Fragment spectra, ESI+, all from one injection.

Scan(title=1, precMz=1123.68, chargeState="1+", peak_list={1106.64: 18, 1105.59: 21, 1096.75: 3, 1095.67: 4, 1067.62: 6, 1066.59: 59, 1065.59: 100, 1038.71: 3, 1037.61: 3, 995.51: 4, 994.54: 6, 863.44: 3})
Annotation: Tentative composition C60H92N8NaO11+. The call may need more than this one scan. It comes off at 10.0 min. CE 35.

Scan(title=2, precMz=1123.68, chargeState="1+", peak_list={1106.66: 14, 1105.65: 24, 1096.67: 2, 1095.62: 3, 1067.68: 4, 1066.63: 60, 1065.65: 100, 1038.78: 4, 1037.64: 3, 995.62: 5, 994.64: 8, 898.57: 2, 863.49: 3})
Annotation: Tentative composition C60H92N8NaO11+. The call may need more than this one scan. It comes off at 9.9 min. CE 35.

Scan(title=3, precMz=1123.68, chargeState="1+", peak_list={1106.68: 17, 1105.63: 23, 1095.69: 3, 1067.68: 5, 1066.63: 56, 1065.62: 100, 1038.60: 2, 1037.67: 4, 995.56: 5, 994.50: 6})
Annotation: Tentative composition C60H92N8NaO11+. The call may need more than this one scan. (p = 0.70). It comes off at 10.1 min. CE 35.
Chance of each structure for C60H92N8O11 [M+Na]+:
  Aureobasidin A, CCC(C)C1NC(=O)C2CCCN2C(=O)C(Cc2ccccc2)N(C)C(=O)C(Cc2ccccc2)NC(=O)C(C(C)C)N(C)C(=O)C(C(C)CC)OC(=O)C(C(C)(C)O)N(C)C(=O)C(CC(C)C)NC(=O)C(C(C)C)N(C)C1=O: 0.46
  other: 0.54

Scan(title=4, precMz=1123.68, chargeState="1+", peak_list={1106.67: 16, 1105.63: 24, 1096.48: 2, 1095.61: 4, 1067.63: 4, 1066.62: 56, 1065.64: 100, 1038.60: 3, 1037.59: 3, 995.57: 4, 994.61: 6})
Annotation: Tentative composition C60H92N8NaO11+. The call may need more than this one scan. It comes off at 10.1 min. CE 35.

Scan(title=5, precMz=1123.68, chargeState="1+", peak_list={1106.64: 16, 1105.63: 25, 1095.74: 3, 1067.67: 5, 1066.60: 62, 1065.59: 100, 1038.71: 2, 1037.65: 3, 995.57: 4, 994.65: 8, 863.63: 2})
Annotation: Tentative composition C60H92N8NaO11+. The call may need more than this one scan. It comes off at 9.8 min. CE 35.

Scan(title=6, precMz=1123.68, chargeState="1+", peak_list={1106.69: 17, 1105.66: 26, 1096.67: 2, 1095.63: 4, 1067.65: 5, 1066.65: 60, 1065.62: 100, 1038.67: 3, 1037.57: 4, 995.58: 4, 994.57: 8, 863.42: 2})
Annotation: Tentative composition C60H92N8NaO11+. The call may need more than this one scan. (p = 0.59). It comes off at 10.1 min. CE 35.
Chance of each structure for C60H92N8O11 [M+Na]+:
  Aureobasidin A, CCC(C)C1NC(=O)C2CCCN2C(=O)C(Cc2ccccc2)N(C)C(=O)C(Cc2ccccc2)NC(=O)C(C(C)C)N(C)C(=O)C(C(C)CC)OC(=O)C(C(C)(C)O)N(C)C(=O)C(CC(C)C)NC(=O)C(C(C)C)N(C)C1=O: 0.30
  other: 0.70

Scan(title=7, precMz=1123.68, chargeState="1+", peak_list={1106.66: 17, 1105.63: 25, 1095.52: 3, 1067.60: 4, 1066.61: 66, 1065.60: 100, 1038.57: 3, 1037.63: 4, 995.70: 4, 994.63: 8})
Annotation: Tentative composition C60H92N8NaO11+. The call may need more than this one scan. (p = 0.66). It comes off at 9.8 min. CE 35.
Chance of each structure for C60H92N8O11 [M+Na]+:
  Aureobasidin A, CCC(C)C1NC(=O)C2CCCN2C(=O)C(Cc2ccccc2)N(C)C(=O)C(Cc2ccccc2)NC(=O)C(C(C)C)N(C)C(=O)C(C(C)CC)OC(=O)C(C(C)(C)O)N(C)C(=O)C(CC(C)C)NC(=O)C(C(C)C)N(C)C1=O: 0.46
  other: 0.54

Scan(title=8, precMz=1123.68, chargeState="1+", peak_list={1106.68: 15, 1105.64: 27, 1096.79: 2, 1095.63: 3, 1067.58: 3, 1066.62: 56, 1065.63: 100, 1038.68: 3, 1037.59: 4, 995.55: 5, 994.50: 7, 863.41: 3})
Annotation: Tentative composition C60H92N8NaO11+. The call may need more than this one scan. (p = 0.69). It comes off at 10.1 min. CE 35.
Chance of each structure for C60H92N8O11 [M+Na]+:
  Aureobasidin A, CCC(C)C1NC(=O)C2CCCN2C(=O)C(Cc2ccccc2)N(C)C(=O)C(Cc2ccccc2)NC(=O)C(C(C)C)N(C)C(=O)C(C(C)CC)OC(=O)C(C(C)(C)O)N(C)C(=O)C(CC(C)C)NC(=O)C(C(C)C)N(C)C1=O: 0.46
  other: 0.54

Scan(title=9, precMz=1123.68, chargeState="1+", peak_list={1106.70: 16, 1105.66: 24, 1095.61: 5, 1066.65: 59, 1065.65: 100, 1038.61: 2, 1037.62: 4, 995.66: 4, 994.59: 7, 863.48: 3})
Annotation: Tentative composition C60H92N8NaO11+. The call may need more than this one scan. It comes off at 9.7 min. CE 35.

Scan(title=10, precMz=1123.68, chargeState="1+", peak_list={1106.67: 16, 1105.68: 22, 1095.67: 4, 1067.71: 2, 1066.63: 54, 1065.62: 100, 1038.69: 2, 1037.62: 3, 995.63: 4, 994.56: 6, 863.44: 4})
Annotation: Tentative composition C60H92N8NaO11+. The call may need more than this one scan. (p = 0.67). It comes off at 10.1 min. CE 35.
Chance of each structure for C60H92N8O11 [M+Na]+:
  Aureobasidin A, CCC(C)C1NC(=O)C2CCCN2C(=O)C(Cc2ccccc2)N(C)C(=O)C(Cc2ccccc2)NC(=O)C(C(C)C)N(C)C(=O)C(C(C)CC)OC(=O)C(C(C)(C)O)N(C)C(=O)C(CC(C)C)NC(=O)C(C(C)C)N(C)C1=O: 0.46
  other: 0.54

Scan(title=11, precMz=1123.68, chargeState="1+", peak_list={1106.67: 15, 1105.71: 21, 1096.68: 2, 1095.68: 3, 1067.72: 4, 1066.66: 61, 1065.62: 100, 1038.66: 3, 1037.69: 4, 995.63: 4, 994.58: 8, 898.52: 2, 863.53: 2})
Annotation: Tentative composition C60H92N8NaO11+. The call may need more than this one scan. (p = 0.69). It comes off at 10.0 min. CE 35.
Chance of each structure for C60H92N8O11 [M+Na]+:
  Aureobasidin A, CCC(C)C1NC(=O)C2CCCN2C(=O)C(Cc2ccccc2)N(C)C(=O)C(Cc2ccccc2)NC(=O)C(C(C)C)N(C)C(=O)C(C(C)CC)OC(=O)C(C(C)(C)O)N(C)C(=O)C(CC(C)C)NC(=O)C(C(C)C)N(C)C1=O: 0.46
  other: 0.54

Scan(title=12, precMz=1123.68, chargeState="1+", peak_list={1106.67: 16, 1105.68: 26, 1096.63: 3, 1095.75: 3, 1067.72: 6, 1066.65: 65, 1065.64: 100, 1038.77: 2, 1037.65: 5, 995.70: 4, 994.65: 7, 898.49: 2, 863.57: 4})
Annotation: Tentative composition C60H92N8NaO11+. The call may need more than this one scan. (p = 0.61). It comes off at 10.0 min. CE 35.
Chance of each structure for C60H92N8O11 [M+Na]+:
  Aureobasidin A, CCC(C)C1NC(=O)C2CCCN2C(=O)C(Cc2ccccc2)N(C)C(=O)C(Cc2ccccc2)NC(=O)C(C(C)C)N(C)C(=O)C(C(C)CC)OC(=O)C(C(C)(C)O)N(C)C(=O)C(CC(C)C)NC(=O)C(C(C)C)N(C)C1=O: 0.30
  other: 0.70

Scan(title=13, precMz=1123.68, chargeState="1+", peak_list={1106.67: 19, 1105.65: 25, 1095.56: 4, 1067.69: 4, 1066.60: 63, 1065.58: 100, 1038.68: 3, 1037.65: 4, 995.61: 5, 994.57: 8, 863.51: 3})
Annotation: Tentative composition C60H92N8NaO11+. The call may need more than this one scan. It comes off at 9.8 min. CE 35.

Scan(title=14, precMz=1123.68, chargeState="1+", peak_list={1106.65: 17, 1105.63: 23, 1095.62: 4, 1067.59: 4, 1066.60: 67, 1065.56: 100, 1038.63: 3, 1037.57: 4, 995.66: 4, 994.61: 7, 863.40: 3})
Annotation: Tentative composition C60H92N8NaO11+. The call may need more than this one scan. It comes off at 9.8 min. CE 35.

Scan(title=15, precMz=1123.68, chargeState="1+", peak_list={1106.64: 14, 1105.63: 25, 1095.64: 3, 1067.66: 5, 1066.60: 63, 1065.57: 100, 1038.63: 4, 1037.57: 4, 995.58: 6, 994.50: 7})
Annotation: Tentative composition C60H92N8NaO11+. The call may need more than this one scan. It comes off at 10.1 min. CE 35.

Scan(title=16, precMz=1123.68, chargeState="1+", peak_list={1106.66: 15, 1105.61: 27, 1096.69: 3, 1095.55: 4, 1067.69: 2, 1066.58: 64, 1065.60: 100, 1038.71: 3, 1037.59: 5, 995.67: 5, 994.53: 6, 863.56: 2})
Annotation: Tentative composition C60H92N8NaO11+. The call may need more than this one scan. (p = 0.68). It comes off at 9.7 min. CE 35.
Chance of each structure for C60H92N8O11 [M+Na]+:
  Aureobasidin A, CCC(C)C1NC(=O)C2CCCN2C(=O)C(Cc2ccccc2)N(C)C(=O)C(Cc2ccccc2)NC(=O)C(C(C)C)N(C)C(=O)C(C(C)CC)OC(=O)C(C(C)(C)O)N(C)C(=O)C(CC(C)C)NC(=O)C(C(C)C)N(C)C1=O: 0.46
  other: 0.54

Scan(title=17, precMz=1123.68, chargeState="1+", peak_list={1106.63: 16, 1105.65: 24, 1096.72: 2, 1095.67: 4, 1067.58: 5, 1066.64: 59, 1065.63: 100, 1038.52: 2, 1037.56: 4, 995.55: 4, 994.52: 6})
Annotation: Tentative composition C60H92N8NaO11+. The call may need more than this one scan. (p = 0.67). It comes off at 10.0 min. CE 35.
Chance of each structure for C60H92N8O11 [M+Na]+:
  Aureobasidin A, CCC(C)C1NC(=O)C2CCCN2C(=O)C(Cc2ccccc2)N(C)C(=O)C(Cc2ccccc2)NC(=O)C(C(C)C)N(C)C(=O)C(C(C)CC)OC(=O)C(C(C)(C)O)N(C)C(=O)C(CC(C)C)NC(=O)C(C(C)C)N(C)C1=O: 0.46
  other: 0.54

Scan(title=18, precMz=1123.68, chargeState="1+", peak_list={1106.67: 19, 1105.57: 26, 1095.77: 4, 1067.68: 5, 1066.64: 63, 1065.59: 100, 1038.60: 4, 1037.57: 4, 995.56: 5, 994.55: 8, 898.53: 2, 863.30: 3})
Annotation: Tentative composition C60H92N8NaO11+. The call may need more than this one scan. (p = 0.68). It comes off at 10.0 min. CE 35.
Chance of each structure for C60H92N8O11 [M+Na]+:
  Aureobasidin A, CCC(C)C1NC(=O)C2CCCN2C(=O)C(Cc2ccccc2)N(C)C(=O)C(Cc2ccccc2)NC(=O)C(C(C)C)N(C)C(=O)C(C(C)CC)OC(=O)C(C(C)(C)O)N(C)C(=O)C(CC(C)C)NC(=O)C(C(C)C)N(C)C1=O: 0.46
  other: 0.54

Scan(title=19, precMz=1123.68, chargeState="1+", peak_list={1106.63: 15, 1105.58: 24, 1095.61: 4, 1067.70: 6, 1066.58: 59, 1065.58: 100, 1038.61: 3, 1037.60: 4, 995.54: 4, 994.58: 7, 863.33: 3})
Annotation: Tentative composition C60H92N8NaO11+. The call may need more than this one scan. It comes off at 9.9 min. CE 35.

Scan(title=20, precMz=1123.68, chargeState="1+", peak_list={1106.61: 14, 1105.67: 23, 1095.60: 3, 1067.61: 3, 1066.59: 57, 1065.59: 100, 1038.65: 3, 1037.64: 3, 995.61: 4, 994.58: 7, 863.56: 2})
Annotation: Tentative composition C60H92N8NaO11+. The call may need more than this one scan. (p = 0.68). It comes off at 9.9 min. CE 35.
Chance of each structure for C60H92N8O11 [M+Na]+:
  Aureobasidin A, CCC(C)C1NC(=O)C2CCCN2C(=O)C(Cc2ccccc2)N(C)C(=O)C(Cc2ccccc2)NC(=O)C(C(C)C)N(C)C(=O)C(C(C)CC)OC(=O)C(C(C)(C)O)N(C)C(=O)C(CC(C)C)NC(=O)C(C(C)C)N(C)C1=O: 0.46
  other: 0.54

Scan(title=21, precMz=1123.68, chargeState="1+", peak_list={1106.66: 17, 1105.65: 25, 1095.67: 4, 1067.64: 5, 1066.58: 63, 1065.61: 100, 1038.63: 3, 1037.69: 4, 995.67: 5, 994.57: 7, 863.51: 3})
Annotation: Tentative composition C60H92N8NaO11+. The call may need more than this one scan. (p = 0.50). It comes off at 10.0 min. CE 35.
Chance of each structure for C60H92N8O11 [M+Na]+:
  Aureobasidin A, CCC(C)C1NC(=O)C2CCCN2C(=O)C(Cc2ccccc2)N(C)C(=O)C(Cc2ccccc2)NC(=O)C(C(C)C)N(C)C(=O)C(C(C)CC)OC(=O)C(C(C)(C)O)N(C)C(=O)C(CC(C)C)NC(=O)C(C(C)C)N(C)C1=O: 0.30
  other: 0.70

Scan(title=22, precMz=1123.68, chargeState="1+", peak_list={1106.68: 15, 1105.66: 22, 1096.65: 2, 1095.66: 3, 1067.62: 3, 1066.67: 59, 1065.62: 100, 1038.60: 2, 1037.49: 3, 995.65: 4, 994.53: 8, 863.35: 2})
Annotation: Tentative composition C60H92N8NaO11+. The call may need more than this one scan. (p = 0.69). It comes off at 9.7 min. CE 35.
Chance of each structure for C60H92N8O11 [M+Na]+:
  Aureobasidin A, CCC(C)C1NC(=O)C2CCCN2C(=O)C(Cc2ccccc2)N(C)C(=O)C(Cc2ccccc2)NC(=O)C(C(C)C)N(C)C(=O)C(C(C)CC)OC(=O)C(C(C)(C)O)N(C)C(=O)C(CC(C)C)NC(=O)C(C(C)C)N(C)C1=O: 0.46
  other: 0.54

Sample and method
Instrument: LTQ-FT (Thermo Fisher Scientific)
This injection: blank injection
Title: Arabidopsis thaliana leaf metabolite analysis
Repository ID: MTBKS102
